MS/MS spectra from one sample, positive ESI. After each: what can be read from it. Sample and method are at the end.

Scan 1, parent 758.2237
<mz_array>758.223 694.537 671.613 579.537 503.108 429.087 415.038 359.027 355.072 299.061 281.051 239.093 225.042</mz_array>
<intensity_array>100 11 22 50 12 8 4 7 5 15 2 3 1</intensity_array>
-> Reads as siloxane background ion. Retention time: 8.6 min.

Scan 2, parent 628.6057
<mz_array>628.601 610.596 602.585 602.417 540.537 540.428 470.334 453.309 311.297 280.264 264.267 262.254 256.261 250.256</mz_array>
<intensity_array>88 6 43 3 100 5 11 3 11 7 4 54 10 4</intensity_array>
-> Best ion formula, uncertain: C42H78NO2+. Retention time: 8.1 min.

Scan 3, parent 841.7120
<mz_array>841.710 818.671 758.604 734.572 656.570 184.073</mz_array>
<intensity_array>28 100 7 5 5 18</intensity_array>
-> Best ion formula, uncertain: C49H98N2O6P+. Some main peaks are unassigned, so the spectrum may be mixed. Retention time: 8.1 min.

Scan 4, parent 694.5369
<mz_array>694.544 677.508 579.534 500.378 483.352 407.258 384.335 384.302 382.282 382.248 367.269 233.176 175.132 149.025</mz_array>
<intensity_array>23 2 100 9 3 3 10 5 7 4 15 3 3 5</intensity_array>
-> Best ion formula, uncertain: C37H77NO8P+. Retention time: 8.2 min.

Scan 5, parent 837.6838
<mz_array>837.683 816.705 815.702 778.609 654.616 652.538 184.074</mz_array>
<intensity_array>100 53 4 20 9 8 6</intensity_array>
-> Mass differences fit C3H9N to 778.609. The ion is C47H95N2NaO6P+. Retention time: 8.2 min.

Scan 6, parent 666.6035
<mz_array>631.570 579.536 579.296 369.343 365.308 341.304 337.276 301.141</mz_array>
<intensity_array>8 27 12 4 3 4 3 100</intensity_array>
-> Best ion formula, uncertain: C41H80NO5+. Retention time: 8.5 min.

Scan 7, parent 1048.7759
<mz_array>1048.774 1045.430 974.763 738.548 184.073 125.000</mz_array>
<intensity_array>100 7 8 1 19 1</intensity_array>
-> Best ion formula, uncertain: C64H107NO8P+. Retention time: 8.6 min.

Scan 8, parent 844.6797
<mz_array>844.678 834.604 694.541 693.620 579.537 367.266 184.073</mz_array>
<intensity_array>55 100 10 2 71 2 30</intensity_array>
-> Best ion formula, uncertain: C48H95NO8P+. Retention time: 8.2 min.

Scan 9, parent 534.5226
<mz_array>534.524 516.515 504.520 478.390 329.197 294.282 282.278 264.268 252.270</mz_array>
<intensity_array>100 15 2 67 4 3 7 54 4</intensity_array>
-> The ion is C35H68NO2+. Likely class: Sphingolipids. Retention time: 8.5 min.

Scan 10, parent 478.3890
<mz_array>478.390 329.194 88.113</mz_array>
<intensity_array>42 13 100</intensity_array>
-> Best ion formula, uncertain: C29H52NO4+. Likely class: Steroids and steroid derivatives. May be an in-source fragment. Retention time: 8.5 min.

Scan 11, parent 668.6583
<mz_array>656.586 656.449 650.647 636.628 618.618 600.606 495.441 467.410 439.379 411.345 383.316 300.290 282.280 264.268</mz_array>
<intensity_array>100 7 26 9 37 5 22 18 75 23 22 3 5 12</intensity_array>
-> Mass differences fit H2O to 650.647. Best ion formula, uncertain: C42H86NO4+. Some main peaks are unassigned, so the spectrum may be mixed. Retention time: 8.7 min.

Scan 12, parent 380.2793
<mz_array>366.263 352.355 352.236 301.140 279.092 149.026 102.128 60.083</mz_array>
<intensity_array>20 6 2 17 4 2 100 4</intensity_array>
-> Low-mass fragments fit 102.128 C6H16N+. Tentative formulas, best first: C22H38NO4+ 0.48. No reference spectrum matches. Retention time: 8.6 min.

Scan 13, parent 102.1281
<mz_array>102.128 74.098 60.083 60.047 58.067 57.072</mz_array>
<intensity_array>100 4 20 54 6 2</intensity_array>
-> Best ion formula, uncertain: C6H16N+. Retention time: 8.8 min.

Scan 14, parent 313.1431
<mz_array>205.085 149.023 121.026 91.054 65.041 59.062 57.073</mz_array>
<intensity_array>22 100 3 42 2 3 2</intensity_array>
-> Likely Benzyl butyl phthalate, CCCCOC(=O)c1ccccc1C(=O)OCc1ccccc1 or a close isomer (C19H20O4, [M+H]+). Likely class: Benzene and substituted derivatives. Retention time: 8.6 min.
Structure candidates for C19H20O4 [M+H]+, most likely first: Benzyl butyl phthalate, CCCCOC(=O)c1ccccc1C(=O)OCc1ccccc1 0.45; none of these 0.55

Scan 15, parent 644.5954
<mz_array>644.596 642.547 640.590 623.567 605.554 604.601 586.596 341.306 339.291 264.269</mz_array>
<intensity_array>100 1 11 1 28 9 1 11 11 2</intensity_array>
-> Best ion formula, uncertain: C40H79NNaO3+. Retention time: 8.4 min.

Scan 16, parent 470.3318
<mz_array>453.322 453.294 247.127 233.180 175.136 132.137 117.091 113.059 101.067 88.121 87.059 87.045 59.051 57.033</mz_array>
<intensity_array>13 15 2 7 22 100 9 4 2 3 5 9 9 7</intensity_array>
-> Low-mass fragments fit 132.137 C7H18NO+, 87.045 C4H7O2+, 57.033 C3H5O+. Formula: undetermined. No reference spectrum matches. Retention time: 8.1 min.

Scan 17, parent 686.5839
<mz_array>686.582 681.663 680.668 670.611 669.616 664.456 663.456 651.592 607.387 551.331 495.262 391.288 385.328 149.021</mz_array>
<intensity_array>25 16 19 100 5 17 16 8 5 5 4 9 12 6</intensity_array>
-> The ion is C42H81KNO3+. This ion alone may not settle the call. Some main peaks are unassigned, so the spectrum may be mixed. Retention time: 8.5 min.

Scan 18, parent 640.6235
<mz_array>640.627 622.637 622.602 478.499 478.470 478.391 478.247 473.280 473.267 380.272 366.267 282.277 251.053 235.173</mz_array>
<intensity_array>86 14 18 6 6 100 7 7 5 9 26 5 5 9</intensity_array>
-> Best ion formula, uncertain: C40H82NO4+. A better scan would help confirm this. Some main peaks are unassigned, so the spectrum may be mixed. Retention time: 8.2 min.

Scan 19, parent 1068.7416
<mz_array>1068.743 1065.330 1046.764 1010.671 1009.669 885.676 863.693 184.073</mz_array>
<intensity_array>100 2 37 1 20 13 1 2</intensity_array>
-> Mass differences fit C3H9N to 1009.669. Best ion formula, uncertain: C64H104NNaO8P+. Retention time: 8.3 min.

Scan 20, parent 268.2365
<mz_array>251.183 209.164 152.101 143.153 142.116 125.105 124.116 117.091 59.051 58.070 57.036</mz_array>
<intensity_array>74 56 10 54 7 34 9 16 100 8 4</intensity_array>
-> Mass differences fit C3H9N to 209.164. Low-mass fragments fit 143.153 C8H19N2+. Formula: undetermined. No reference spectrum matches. Retention time: 8.3 min.

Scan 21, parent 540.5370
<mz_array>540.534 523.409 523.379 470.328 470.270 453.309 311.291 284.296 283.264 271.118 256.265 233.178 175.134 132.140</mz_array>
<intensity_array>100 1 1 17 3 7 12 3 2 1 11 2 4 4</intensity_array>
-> Best ion formula, uncertain: C34H70NO3+. A better scan would help confirm this. Retention time: 8.1 min.

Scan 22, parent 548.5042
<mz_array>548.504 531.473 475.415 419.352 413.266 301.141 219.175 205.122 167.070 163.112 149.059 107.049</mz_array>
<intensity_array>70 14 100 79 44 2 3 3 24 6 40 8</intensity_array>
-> Likely Irganox 1076, CCCCCCCCCCCCCCCCCCOC(=O)CCc1cc(C(C)(C)C)c(O)c(C(C)(C)C)c1 or a close isomer (C35H62O3, [M+NH4]+). Likely class: Fatty Acyls. Retention time: 8.1 min.
Structure candidates for C35H62O3 [M+NH4]+, most likely first: Irganox 1076, CCCCCCCCCCCCCCCCCCOC(=O)CCc1cc(C(C)(C)C)c(O)c(C(C)(C)C)c1 0.77; octadecyl 3-(2,3-ditert-butyl-4-hydroxyphenyl)propanoate, CCCCCCCCCCCCCCCCCCOC(=O)CCc1ccc(O)c(C(C)(C)C)c1C(C)(C)C 0.03; none of these 0.20

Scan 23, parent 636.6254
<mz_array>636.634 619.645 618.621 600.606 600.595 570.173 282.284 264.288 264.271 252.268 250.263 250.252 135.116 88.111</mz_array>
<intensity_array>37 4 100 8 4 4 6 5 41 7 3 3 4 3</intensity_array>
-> A weak lead: Cer 41:1;O2, C41H81NO3, [M+H]+. Retention time: 8.6 min.

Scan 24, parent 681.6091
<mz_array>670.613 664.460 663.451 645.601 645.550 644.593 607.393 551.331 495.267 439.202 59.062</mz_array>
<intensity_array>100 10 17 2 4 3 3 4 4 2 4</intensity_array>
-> Best ion formula, uncertain: C41H81N2O5+. This ion alone may not settle the call. Some main peaks are unassigned, so the spectrum may be mixed. Retention time: 8.5 min.

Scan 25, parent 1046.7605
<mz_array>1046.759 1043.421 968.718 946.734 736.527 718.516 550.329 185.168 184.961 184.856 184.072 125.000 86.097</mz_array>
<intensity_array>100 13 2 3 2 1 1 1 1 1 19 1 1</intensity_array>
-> Mass differences fit C6H6 to 968.718. Likely formula C64H104NO8P ([M+H]+, ion C64H105NO8P+). Retention time: 8.2 min.

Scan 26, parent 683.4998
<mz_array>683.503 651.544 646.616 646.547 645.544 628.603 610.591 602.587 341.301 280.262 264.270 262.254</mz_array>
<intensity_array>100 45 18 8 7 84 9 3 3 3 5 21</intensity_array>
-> Best ion formula, uncertain: C41H72KO5+. This ion alone may not settle the call. Some main peaks are unassigned, so the spectrum may be mixed. Retention time: 8.1 min.

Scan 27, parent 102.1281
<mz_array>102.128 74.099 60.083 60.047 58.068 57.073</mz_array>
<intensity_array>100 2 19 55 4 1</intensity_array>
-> Best ion formula, uncertain: C6H16N+. Retention time: 8.2 min.

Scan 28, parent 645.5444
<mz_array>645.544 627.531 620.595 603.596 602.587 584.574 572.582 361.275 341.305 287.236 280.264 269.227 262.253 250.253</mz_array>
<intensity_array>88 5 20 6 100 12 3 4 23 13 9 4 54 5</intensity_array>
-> Best ion formula, uncertain: C41H73O5+. Some main peaks are unassigned, so the spectrum may be mixed. Retention time: 8.1 min.

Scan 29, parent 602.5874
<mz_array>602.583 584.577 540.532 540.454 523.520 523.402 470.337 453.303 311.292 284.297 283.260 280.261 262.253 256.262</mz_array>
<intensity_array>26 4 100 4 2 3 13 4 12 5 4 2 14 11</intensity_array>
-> Best ion formula, uncertain: C40H76NO2+. Some main peaks are unassigned, so the spectrum may be mixed. Retention time: 8.1 min.

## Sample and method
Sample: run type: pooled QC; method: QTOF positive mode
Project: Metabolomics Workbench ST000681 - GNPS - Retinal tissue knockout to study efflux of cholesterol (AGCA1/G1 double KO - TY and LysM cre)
Keywords: Metabolomics Workbench, ST000681, MS analysis
Repository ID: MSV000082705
